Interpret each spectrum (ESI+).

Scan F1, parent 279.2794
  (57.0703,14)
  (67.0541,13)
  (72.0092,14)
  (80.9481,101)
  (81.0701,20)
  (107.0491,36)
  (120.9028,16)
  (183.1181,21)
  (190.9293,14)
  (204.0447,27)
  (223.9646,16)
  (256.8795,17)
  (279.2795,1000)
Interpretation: Small ions: 81.0701 C6H9+, 67.0541 C5H7+, 57.0703 C4H9+. RT 370 s.

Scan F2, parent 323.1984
  (137.0001,1000) C3H6O4P+ (loss of C12H26O)
  (155.0106,147) C3H8O5P+ (loss of C12H24)
  (162.8075,39)
  (211.0736,241) C7H16O5P+ (loss of C8H16)
  (239.1233,42)
Interpretation: Likely butyl 3-dibutoxyphosphorylpropanoate, CCCCOC(=O)CCP(=O)(OCCCC)OCCCC (C15H31O5P, [M+H]+). Likely class: Organic phosphonic acids and derivatives. RT 374 s.
Possible structures for C15H31O5P [M+H]+ (probability): butyl 3-dibutoxyphosphorylpropanoate, CCCCOC(=O)CCP(=O)(OCCCC)OCCCC: 0.72; not listed: 0.28

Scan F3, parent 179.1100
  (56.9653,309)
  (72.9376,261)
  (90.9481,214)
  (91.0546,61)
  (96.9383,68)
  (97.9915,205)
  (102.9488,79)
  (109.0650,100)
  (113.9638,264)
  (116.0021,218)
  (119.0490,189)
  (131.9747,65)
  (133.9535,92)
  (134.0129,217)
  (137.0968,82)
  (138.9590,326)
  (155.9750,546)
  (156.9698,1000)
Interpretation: Unassigned. RT 379 s.

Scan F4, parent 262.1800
  (57.0704,343) C4H9+
  (84.9599,402)
  (107.0853,57) C8H11+ (loss of C8H13NO2)
  (119.0859,52) C9H11+ (loss of C7H13NO2)
  (133.0521,64) C8H7NO+•
  (150.0555,320) C8H8NO2+ (loss of C8H16)
  (188.1065,229) C12H14NO+ (loss of C4H10O)
  (189.1147,214) C12H15NO+•
  (206.1176,242) C12H16NO2+ (loss of C4H8)
  (230.8567,66)
  (245.1768,71) C16H23NO+•
  (262.1803,1000) C16H24NO2+ (precursor)
Interpretation: Composition C16H24NO2+; not identified further. RT 399 s.

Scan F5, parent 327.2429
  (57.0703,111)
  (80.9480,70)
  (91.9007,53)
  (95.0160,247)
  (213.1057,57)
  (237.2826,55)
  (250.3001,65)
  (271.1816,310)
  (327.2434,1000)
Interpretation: Tentative composition C21H31N2O+. RT 400 s.

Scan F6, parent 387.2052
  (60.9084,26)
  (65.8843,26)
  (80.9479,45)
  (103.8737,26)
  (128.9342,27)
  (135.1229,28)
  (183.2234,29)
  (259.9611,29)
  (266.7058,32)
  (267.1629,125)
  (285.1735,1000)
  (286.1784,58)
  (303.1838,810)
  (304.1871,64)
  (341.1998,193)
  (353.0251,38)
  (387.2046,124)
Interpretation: Ranked ion formulas (unconfirmed): C16H37O6P2+ (65% of fragment height). Losses from the precursor: CH2O2 to 341.1998. RT 420 s.

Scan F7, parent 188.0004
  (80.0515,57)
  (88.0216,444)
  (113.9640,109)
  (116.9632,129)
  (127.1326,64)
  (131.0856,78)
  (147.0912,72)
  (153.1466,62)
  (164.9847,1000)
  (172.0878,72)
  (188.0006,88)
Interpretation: Reads as inorganic or metal-containing ion. RT 421 s.

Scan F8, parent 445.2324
  (80.9481,39)
  (107.9423,29)
  (179.0683,193) C8H12NaO3+
  (259.0341,130) C8H13NaO6P+ (loss of C12H26O)
  (315.0965,194) C12H21NaO6P+ (loss of C8H18O)
  (333.1069,45) C12H23NaO7P+ (loss of C8H16)
  (343.1663,30) C17H28O5P+ (loss of C3H11NaO2)
  (359.6976,28)
  (371.1590,55) C16H29NaO6P+ (loss of C4H10O)
  (389.1704,148) C16H31NaO7P+ (loss of C4H8)
  (445.2324,1000) C20H39NaO7P+ (precursor)
Interpretation: Tentatively dibutyl 2-dibutoxyphosphorylbutanedioate, CCCCOC(=O)CC(C(=O)OCCCC)P(=O)(OCCCC)OCCCC (C20H39O7P, [M+Na]+). Likely class: Organic phosphonic acids and derivatives. RT 436 s.
Possible structures for C20H39O7P [M+Na]+ (probability): dibutyl 2-dibutoxyphosphorylbutanedioate, CCCCOC(=O)CC(C(=O)OCCCC)P(=O)(OCCCC)OCCCC: 0.52; CC(C)COC(=O)CC(C(=O)OCC(C)C)P(=O)(OCC(C)C)OCC(C)C (in silico): 0.06; not listed: 0.42

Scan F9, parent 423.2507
  (57.0704,26)
  (89.0598,31)
  (134.9844,13)
  (152.9948,195) C3H6O5P+
  (162.9792,215) C4H4O5P+
  (180.9897,1000) C4H6O6P+
  (199.0002,72) C4H8O7P+
  (237.0526,118) C8H14O6P+ (loss of C12H26O)
  (293.1148,10)
  (311.1257,29)
Interpretation: Tentatively dibutyl 2-dibutoxyphosphorylbutanedioate, CCCCOC(=O)CC(C(=O)OCCCC)P(=O)(OCCCC)OCCCC (C20H39O7P, [M+H]+). RT 436 s.
Possible structures for C20H39O7P [M+H]+ (probability): dibutyl 2-dibutoxyphosphorylbutanedioate, CCCCOC(=O)CC(C(=O)OCCCC)P(=O)(OCCCC)OCCCC: 0.63; not listed: 0.37

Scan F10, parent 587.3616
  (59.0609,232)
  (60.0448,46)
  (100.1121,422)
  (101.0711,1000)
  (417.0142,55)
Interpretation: Small ions: 101.0711 C4H9N2O+, 100.1121 C6H14N+, 59.0609 C2H7N2+. RT 443 s.

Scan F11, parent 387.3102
  (53.9412,45)
  (57.0341,792) C3H5O+
  (57.0704,510) C4H9+
  (65.9290,46)
  (67.0547,76) C5H7+
  (69.0703,110) C5H9+
  (71.0859,486) C5H11+
  (75.0443,1000) C3H7O2+
  (81.0702,210) C6H9+
  (83.0858,117) C6H11+
  (85.1013,345) C6H13+
  (95.0854,502) C7H11+
  (97.1012,54) C7H13+
  (109.1013,261) C8H13+
  (123.1170,84) C9H15+
  (131.0700,378) C6H11O3+
  (239.2366,275) C16H31O+ (loss of C6H12O4)
  (261.0968,63)
Interpretation: Likely formula C22H42O5 ([M+H]+, ion C22H43O5+). Likely class: Glycerolipids. RT 443 s.

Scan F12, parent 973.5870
  (51.9033,16)
  (57.0704,196) C4H9+
  (131.8900,18)
  (181.7824,17)
  (204.0467,21)
  (263.0471,117) C13H12O4P+
  (319.1089,422) C17H20O4P+
  (375.1237,33)
  (375.1719,1000) C21H28O4P+
  (376.1763,74)
  (431.2354,292)
  (432.2376,21)
  (487.2971,98)
  (524.6653,19)
  (958.4543,25)
Interpretation: Tentative composition C58H87O8P2+. RT 444 s.
Possible structures for C29H43O4P [2M+H]+ (probability): CC(C)(C)c1cc2c(c(C(C)(C)C)c1)OP(=O)(O)Oc1c(cc(C(C)(C)C)cc1C(C)(C)C)C2: 0.30; not listed: 0.70

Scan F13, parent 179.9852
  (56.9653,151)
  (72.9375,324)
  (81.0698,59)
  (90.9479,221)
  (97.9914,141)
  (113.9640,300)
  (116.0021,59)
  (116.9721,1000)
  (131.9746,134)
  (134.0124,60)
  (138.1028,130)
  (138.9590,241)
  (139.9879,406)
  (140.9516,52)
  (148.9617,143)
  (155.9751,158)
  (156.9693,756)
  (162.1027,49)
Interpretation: Probably not a sample metabolite as such: iron adduct ion, FeC5H6N3O+. RT 445 s.

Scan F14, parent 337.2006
  (57.0705,81) C4H9+
  (79.0544,128) C6H7+
  (81.0700,231) C6H9+
  (85.0287,90) C4H5O2+
  (85.0650,357) C5H9O+
  (93.0701,95) C7H9+
  (93.8889,61)
  (95.0855,101) C7H11+
  (107.0852,92) C8H11+
  (109.0650,104) C7H9O+
  (111.0806,358) C7H11O+
  (125.0956,78) C8H13O+
  (127.0755,73) C7H11O2+
  (133.1012,261) C10H13+
  (137.1342,65)
  (149.0964,1000) C10H13O+ (loss of C9H16O4)
  (153.0915,281) C9H13O2+ (loss of C10H16O3)
  (171.1019,93) C9H15O3+ (loss of C10H14O2)
Interpretation: Likely formula C19H28O5 ([M+H]+, ion C19H29O5+). RT 447 s.

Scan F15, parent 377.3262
  (55.9066,59)
  (57.0703,275) C4H9+
  (58.9006,52)
  (69.0703,54) C5H9+
  (71.0858,121) C5H11+
  (80.9481,92)
  (85.1015,85) C6H13+
  (89.0598,1000)
  (133.0860,291)
  (195.1222,140) C8H19O5+ (loss of C13H26)
Interpretation: [M+H]+ of C21H44O5; a weak lead is 2-[2-[2-(2-tridecoxyethoxy)ethoxy]ethoxy]ethanol, CCCCCCCCCCCCCOCCOCCOCCOCCO or something close to it. Likely class: Organooxygen compounds. RT 453 s.
Possible structures for C21H44O5 [M+H]+ (probability): 2-[2-[2-(2-tridecoxyethoxy)ethoxy]ethoxy]ethanol, CCCCCCCCCCCCCOCCOCCOCCOCCO: 0.57; not listed: 0.43

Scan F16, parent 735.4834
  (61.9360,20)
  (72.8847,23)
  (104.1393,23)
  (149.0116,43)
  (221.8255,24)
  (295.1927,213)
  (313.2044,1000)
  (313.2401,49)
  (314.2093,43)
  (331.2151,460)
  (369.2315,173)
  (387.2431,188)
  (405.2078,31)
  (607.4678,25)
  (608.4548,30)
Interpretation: Ranked ion formulas (unconfirmed): C37H73N2O8P2+ (87% of fragment height). RT 466 s.

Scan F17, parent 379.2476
  (57.0704,34)
  (60.9679,24)
  (67.9628,24)
  (91.9869,24)
  (161.0815,46) C7H13O4+
  (163.1121,59) C11H15O+
  (219.1744,1000) C15H23O+ (loss of C7H12O4)
  (220.1778,53)
  (250.7212,28)
  (251.9085,27)
  (323.1843,221) C18H27O5+ (loss of C4H8)
  (379.2481,169) C22H35O5+ (precursor)
Interpretation: Tentative composition C22H35O5+. RT 476 s.
Possible structures for C22H36O6 [M+H-H2O]+ (probability): CC(C)(C)c1cc(CCC(=O)OCC(CO)(CO)CO)cc(C(C)(C)C)c1O: 0.30; not listed: 0.70

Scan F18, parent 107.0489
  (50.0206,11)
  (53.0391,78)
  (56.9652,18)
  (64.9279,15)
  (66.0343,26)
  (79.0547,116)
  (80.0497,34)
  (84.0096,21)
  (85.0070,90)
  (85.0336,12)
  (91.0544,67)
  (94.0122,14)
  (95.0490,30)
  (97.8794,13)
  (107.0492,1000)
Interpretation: Tentative composition C7H7O+. This spectrum alone may not be enough to confirm it. RT 477 s.

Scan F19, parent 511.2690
  (57.0703,63) C4H9+
  (69.0340,18)
  (81.0695,13)
  (83.0908,14)
  (85.0651,71) C5H9O+
  (91.0542,128) C7H7+
  (91.9128,15)
  (105.0698,15)
  (133.1012,1000) C10H13+
  (147.0804,16)
  (149.0965,172) C10H13O+
  (183.9077,13)
  (494.6569,17)
Interpretation: Tentative composition C30H39O7+. RT 487 s.

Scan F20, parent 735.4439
  (53.0308,58)
  (79.0372,78)
  (101.0545,64)
  (133.9845,88)
  (219.1743,1000) C15H23O+
  (265.7660,68)
  (297.0209,79) C10H10NaO9+
  (339.9079,80)
  (521.8884,92)
  (735.4438,871) C42H64NaO9+ (precursor)
Interpretation: Likely formula C42H64O9 ([M+Na]+, ion C42H64NaO9+). Another ion of the same compound would help confirm this. RT 510 s.

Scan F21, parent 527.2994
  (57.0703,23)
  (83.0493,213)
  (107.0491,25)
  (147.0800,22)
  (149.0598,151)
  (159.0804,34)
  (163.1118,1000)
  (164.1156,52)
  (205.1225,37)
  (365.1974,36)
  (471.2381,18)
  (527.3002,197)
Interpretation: Ranked ion formulas (unconfirmed): C31H43O7+ (93% of fragment height); C23H47N2O9S+ (100% of fragment height). Under C31H43O7+: assigned ions: 163.1118 C11H15O+, 149.0598 C9H9O2+, 83.0493 C5H7O+. RT 559 s.

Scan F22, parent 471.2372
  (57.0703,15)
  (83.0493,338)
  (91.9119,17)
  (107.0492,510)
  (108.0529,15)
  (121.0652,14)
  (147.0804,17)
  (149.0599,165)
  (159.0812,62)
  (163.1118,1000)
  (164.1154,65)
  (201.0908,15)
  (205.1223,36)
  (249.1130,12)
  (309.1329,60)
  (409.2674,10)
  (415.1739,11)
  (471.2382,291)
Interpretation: Ranked ion formulas (unconfirmed): C27H35O7+ (87% of fragment height). Under C27H35O7+: peaks explained: 309.1329 C16H21O6+, 163.1118 C11H15O+, 159.0812 C11H11O+, 149.0599 C9H9O2+, 107.0492 C7H7O+, 83.0493 C5H7O+. RT 559 s.

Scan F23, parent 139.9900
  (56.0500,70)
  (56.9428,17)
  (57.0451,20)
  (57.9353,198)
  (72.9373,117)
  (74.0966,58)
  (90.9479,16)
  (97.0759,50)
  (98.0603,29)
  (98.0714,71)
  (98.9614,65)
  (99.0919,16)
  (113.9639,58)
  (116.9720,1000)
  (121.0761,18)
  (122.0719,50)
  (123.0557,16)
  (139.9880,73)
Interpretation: Reads as inorganic or metal-containing ion. RT 560 s.

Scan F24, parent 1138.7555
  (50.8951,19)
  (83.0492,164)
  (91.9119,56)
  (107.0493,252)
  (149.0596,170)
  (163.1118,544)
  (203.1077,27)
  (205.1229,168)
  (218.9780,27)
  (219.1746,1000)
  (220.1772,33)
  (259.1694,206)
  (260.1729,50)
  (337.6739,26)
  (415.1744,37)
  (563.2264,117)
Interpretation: Small ions: 163.1118 C11H15O+, 107.0493 C7H7O+, 83.0492 C5H7O+. RT 578 s.

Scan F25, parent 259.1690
  (57.0703,286) C4H9+
  (143.9851,64)
  (173.0312,55)
  (188.0833,75) C12H12O2+•
  (203.1061,464) C13H15O2+ (loss of C4H8)
  (259.1690,1000) C17H23O2+ (precursor)
Interpretation: Likely formula C17H22O2 ([M+H]+, ion C17H23O2+). RT 604 s.

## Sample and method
Mass spectrometer: Q Exactive
This injection: run type: blank
Project: SEED - Saliva Dataset
Keywords: saliva, human, SEED
